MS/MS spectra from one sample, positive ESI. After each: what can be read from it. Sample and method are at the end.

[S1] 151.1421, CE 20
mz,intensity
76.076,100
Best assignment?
Ion formula C6H19N2O2+; adduct and structure open. Retention time: 9.6 min.
Fragment ions: 76.076 C3H10NO+ (C3H9NO lost)

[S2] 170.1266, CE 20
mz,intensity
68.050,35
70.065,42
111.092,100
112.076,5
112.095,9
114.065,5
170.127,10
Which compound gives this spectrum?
C8H16N3O+; most likely C8H15N3O as [M+H]+. No structure assigned. Retention time: 9.6 min.
Fragment ions: 68.050 C4H6N+ | 70.065 C4H8N+ | 111.092 C6H11N2+ (C2H5NO lost) | 112.076 C6H10NO+ (C2H6N2 lost) | 114.065 C4H8N3O+ (C4H8 lost) | 170.127 precursor

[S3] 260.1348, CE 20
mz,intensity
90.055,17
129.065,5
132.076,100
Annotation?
Ion formula probably C9H18N5O4+. Another ion of the same compound would help confirm this. Retention time: 9.7 min.
Fragment ions: 90.055 C3H8NO2+ | 129.065 C5H9N2O2+ | 132.076 C4H10N3O2+

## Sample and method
Organism: Homo sapiens
MS platform: Bruker Impact II QqTOF
Preparation in this study: Serum extracted with methanol and methyl tert-butyl ether, polar phase reconstituted in acetonitrile/water; HILIC (SeQuant ZIC-pHILIC) LC-MS/MS on Bruker Impact II QqTOF, data-dependent acquisition, positive mode.
Material: serum
Method: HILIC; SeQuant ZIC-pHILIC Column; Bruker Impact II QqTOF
Clinical group: compensated NAFLD-related cirrhosis
Sample: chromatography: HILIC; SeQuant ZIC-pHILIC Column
Title: Cirrhosis-related metabolomics study
Repository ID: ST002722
